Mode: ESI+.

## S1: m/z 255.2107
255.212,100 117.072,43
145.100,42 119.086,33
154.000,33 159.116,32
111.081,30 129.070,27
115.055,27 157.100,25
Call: Composition C19H27+; not identified further. Another ion of the same compound would help confirm this. Much of the strong signal is not assigned to this ion. Elutes at 424 s. Energy setting: 15.

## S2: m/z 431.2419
255.210,100[C19H27+] 161.133,32[C12H17+]
145.101,24[C11H13+] 159.119,21
131.085,18[C10H11+] 105.070,17[C8H9+]
256.213,15 146.106,14
185.133,11[C14H17+] 135.117,10[C10H15+]
Call: Best ion formula, uncertain: C25H35O6+. Estimated probability 0.58. Elutes at 424 s. Energy setting: 15.

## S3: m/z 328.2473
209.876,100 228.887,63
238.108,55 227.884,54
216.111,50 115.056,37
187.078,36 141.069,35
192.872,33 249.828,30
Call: Best ion formula, uncertain: C18H34NO4+. A better scan would help confirm this. Much of the strong signal is not assigned to this ion. Elutes at 425 s. Energy setting: 15.

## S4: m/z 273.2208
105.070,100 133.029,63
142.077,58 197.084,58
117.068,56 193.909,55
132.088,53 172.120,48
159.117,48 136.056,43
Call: Best ion formula, uncertain: C19H29O+. Much of the strong signal is not assigned to this ion. Elutes at 426 s. Energy setting: 15.

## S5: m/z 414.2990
321.257,100[C24H33+ loss of C2H7NO3] 147.117,75[C11H15+]
414.298,75[precursor] 201.164,71[C15H21+]
105.070,66[C8H9+] 339.269,60[C24H35O+ loss of C2H5NO2]
145.102,60[C11H13+] 173.133,58[C13H17+]
187.147,49[C14H19+] 133.102,45[C10H13+]
Call: [M+H-2H2O]+ of C26H43NO5, probably glycodeoxycholic acid, CC(CCC(=O)NCC(=O)O)C1CCC2C3CCC4CC(O)CCC4(C)C3CC(O)C12C. Estimated probability 0.81. Elutes at 429 s. Energy setting: 15.
Ranked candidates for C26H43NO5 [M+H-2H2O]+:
glycodeoxycholic acid, CC(CCC(=O)NCC(=O)O)C1CCC2C3CCC4CC(O)CCC4(C)C3CC(O)C12C 0.81
Glycoursodeoxycholic acid, CC(CCC(=O)NCC(=O)O)C1CCC2C3C(O)CC4CC(O)CCC4(C)C3CCC12C 0.04
other 0.15

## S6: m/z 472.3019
472.302,100[precursor] 454.291,50[C26H41NNaO4+ loss of H2O]
455.294,15 456.292,4
295.172,1 352.288,1
Call: Best ion formula, uncertain: C26H43NNaO5+. Estimated probability 0.56. Elutes at 429 s. Energy setting: 15.
Ranked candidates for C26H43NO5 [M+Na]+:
glycodeoxycholic acid, CC(CCC(=O)NCC(=O)O)C1CCC2C3CCC4CC(O)CCC4(C)C3CC(O)C12C 0.30
other 0.70

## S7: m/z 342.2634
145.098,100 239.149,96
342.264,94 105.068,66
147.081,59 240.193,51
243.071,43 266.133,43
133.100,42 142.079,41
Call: Best ion formula, uncertain: C19H36NO4+. A better scan would help confirm this. Much of the strong signal is not assigned to this ion. Elutes at 430 s. Energy setting: 15.

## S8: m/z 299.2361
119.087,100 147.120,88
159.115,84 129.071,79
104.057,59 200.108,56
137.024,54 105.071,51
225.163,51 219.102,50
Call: Best ion formula, uncertain: C21H31O+. Much of the strong signal is not assigned to this ion. Elutes at 431 s. Energy setting: 15.

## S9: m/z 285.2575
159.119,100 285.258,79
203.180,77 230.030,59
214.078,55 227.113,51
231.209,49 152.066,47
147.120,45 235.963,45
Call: Best ion formula, uncertain: C21H33+. A better scan would help confirm this. Much of the strong signal is not assigned to this ion. Elutes at 432 s. Energy setting: 15.

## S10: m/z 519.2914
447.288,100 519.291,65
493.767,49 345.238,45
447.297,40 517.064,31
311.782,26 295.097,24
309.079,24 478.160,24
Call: Best ion formula, uncertain: C27H44NaO8+. A better scan would help confirm this. Much of the strong signal is not assigned to this ion. Elutes at 433 s. Energy setting: 15.

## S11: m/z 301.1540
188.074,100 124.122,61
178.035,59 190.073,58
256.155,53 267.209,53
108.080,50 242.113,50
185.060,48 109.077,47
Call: Small ions: 109.077 C6H9N2+. No formula scored well. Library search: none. Elutes at 434 s. Energy setting: 15.

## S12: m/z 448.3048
309.256,100[C23H33+] 309.262,80
310.260,65 355.261,57[C24H35O2+ loss of C2H7NO3]
145.102,52[C11H13+] 337.246,25
448.305,21[precursor] 159.115,19
119.087,18[C9H11+] 105.071,18[C8H9+]
Call: C26H42NO5+; most likely C26H41NO5 as [M+H]+. No structure assigned. Class: Steroids and steroid derivatives. Estimated probability 0.88. Elutes at 435 s. Energy setting: 15.
Ranked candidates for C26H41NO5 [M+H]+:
CC(CCC(=O)NCC(=O)O)C1CCC2C3CCC4CC(O)CCC4(C)C3CC(=O)C12C (in silico) 0.12
other 0.88

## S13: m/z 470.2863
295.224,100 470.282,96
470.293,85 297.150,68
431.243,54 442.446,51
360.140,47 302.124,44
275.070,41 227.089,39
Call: Composition C26H41NNaO5+; not identified further. Another ion of the same compound would help confirm this. Much of the strong signal is not assigned to this ion. Elutes at 437 s. Energy setting: 15.

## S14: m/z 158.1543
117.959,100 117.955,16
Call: Best ion formula, uncertain: C9H20NO+. A better scan would help confirm this. Much of the strong signal is not assigned to this ion. Elutes at 438 s. Energy setting: 15.

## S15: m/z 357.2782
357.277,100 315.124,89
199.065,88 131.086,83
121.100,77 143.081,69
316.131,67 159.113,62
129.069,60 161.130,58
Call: Best ion formula, uncertain: C24H37O2+. A better scan would help confirm this. Much of the strong signal is not assigned to this ion. Elutes at 439 s. Energy setting: 15.

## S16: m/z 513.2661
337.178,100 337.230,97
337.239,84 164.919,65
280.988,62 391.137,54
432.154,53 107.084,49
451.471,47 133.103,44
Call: Best ion formula, uncertain: C24H42NaO10+. A better scan would help confirm this. Much of the strong signal is not assigned to this ion. Elutes at 441 s. Energy setting: 15.

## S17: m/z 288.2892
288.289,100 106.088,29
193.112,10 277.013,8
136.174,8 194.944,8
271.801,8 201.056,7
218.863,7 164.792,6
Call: Best ion formula, uncertain: C17H38NO2+. Elutes at 444 s. Energy setting: 15.

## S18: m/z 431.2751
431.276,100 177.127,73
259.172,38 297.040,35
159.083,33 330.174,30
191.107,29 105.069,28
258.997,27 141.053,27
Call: No formula scored well. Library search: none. Elutes at 445 s. Energy setting: 15.

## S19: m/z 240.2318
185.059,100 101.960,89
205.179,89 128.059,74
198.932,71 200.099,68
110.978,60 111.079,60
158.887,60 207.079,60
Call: Composition C15H30NO+; not identified further. A better scan would help confirm this. Much of the strong signal is not assigned to this ion. Elutes at 447 s. Energy setting: 15.

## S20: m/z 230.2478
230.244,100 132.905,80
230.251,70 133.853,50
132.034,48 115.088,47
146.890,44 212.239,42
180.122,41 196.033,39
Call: Best ion formula, uncertain: C14H32NO+. Much of the strong signal is not assigned to this ion. Elutes at 448 s. Energy setting: 15.

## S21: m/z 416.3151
323.273,100[C24H35+ loss of C2H7NO3] 133.101,64[C10H13+]
416.317,59[precursor] 161.133,57[C12H17+]
119.087,54[C9H11+] 105.070,53[C8H9+]
187.147,53 145.101,52[C11H13+]
341.284,44[C24H37O+ loss of C2H5NO2] 135.116,43[C10H15+]
Call: [M+H-H2O]+ of C26H43NO4; a weak lead is Glycolithocholic acid, CC(CCC(=O)NCC(=O)O)C1CCC2C3CCC4CC(O)CCC4(C)C3CCC12C or something close to it. Estimated probability 0.68. Elutes at 449 s. Energy setting: 15.

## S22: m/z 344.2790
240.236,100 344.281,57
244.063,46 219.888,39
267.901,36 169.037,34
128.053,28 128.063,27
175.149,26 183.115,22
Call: Best ion formula, uncertain: C19H38NO4+. A better scan would help confirm this. Much of the strong signal is not assigned to this ion. Elutes at 450 s. Energy setting: 15.

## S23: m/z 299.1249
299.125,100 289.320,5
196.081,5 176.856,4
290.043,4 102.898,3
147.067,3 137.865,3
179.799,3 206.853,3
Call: Best ion formula, uncertain: C16H20NaO4+. Another ion of the same compound would help confirm this. Elutes at 452 s. Energy setting: 15.

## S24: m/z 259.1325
226.098,100 203.102,75
215.106,61[C14H15O2+ loss of C2H4O] 165.092,55[C10H13O2+ loss of C6H6O]
202.102,45 217.124,40[C14H17O2+ loss of C2H2O]
165.069,37[C13H9+ loss of C3H10O3] 159.080,33[C11H11O+]
212.079,32 156.093,31
Call: Best ion formula, uncertain: C16H19O3+. Estimated probability 0.84. Elutes at 452 s. Energy setting: 15.

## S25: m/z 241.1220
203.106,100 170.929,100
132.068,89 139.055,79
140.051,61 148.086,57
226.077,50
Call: Composition C16H17O2+; not identified further. Another ion of the same compound would help confirm this. Much of the strong signal is not assigned to this ion. Elutes at 454 s. Energy setting: 15.

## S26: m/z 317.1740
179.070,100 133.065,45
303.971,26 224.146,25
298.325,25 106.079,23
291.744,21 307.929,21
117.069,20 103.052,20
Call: Best ion formula, uncertain: C19H25O4+. A better scan would help confirm this. Much of the strong signal is not assigned to this ion. Elutes at 457 s. Energy setting: 15.

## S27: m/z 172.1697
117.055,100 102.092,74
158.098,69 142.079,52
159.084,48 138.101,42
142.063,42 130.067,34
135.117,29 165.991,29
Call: Small ions: 102.092 C5H12NO+. No formula scored well. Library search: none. The spectrum may be mixed. Elutes at 457 s. Energy setting: 15.

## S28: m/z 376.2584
376.259,100[precursor] 302.186,27[C17H24N3O2+ loss of C4H10O]
292.203,12[C16H26N3O2+ loss of C5H8O] 293.184,10[C16H25N2O3+ loss of C5H9N]
275.177,10[C16H23N2O2+] 209.129,10[C11H17N2O2+]
125.072,6[C6H9N2O+] 303.188,5
191.119,4[C11H15N2O+] 218.129,3[C12H16N3O+]
Call: Tentatively CC(C)(C)C(=O)Nc1cc(NC(=O)C(C)(C)C)cc(NC(=O)C(C)(C)C)c1 (C21H33N3O3, [M+H]+). Class: Benzene and substituted derivatives. Estimated probability 0.69. Elutes at 461 s. Energy setting: 15.
Ranked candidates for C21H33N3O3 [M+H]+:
CC(C)(C)C(=O)Nc1cc(NC(=O)C(C)(C)C)cc(NC(=O)C(C)(C)C)c1 0.69
other 0.31

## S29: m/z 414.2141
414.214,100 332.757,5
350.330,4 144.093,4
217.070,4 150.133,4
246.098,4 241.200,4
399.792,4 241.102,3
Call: Composition C21H33KN3O3+; not identified further. Another ion of the same compound would help confirm this. Elutes at 461 s. Energy setting: 15.

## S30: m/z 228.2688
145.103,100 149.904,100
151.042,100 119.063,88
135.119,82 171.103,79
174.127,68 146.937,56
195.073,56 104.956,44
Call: Best ion formula, uncertain: C15H34N+. Much of the strong signal is not assigned to this ion. Elutes at 462 s. Energy setting: 15.

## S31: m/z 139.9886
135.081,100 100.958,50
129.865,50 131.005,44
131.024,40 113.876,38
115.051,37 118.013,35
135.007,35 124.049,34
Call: Likely inorganic or metal-containing ion. A better scan would help confirm this. Estimated probability 0.78. Elutes at 463 s. Energy setting: 15.

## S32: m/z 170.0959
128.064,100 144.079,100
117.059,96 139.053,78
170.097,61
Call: Composition C12H12N+; not identified further. A better scan would help confirm this. Much of the strong signal is not assigned to this ion. The spectrum may be mixed. Elutes at 469 s. Energy setting: 15.

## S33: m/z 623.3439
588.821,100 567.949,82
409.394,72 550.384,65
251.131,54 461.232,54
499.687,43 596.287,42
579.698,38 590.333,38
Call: Composition C33H51O11+; not identified further. A better scan would help confirm this. Much of the strong signal is not assigned to this ion. Elutes at 470 s. Energy setting: 15.

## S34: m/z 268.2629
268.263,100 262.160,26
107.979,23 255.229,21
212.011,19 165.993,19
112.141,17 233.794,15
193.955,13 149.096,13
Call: Best ion formula, uncertain: C17H34NO+. May be an in-source fragment. Much of the strong signal is not assigned to this ion. Elutes at 476 s. Energy setting: 15.

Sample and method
Acquired on: Waters SYNAPT G2-S
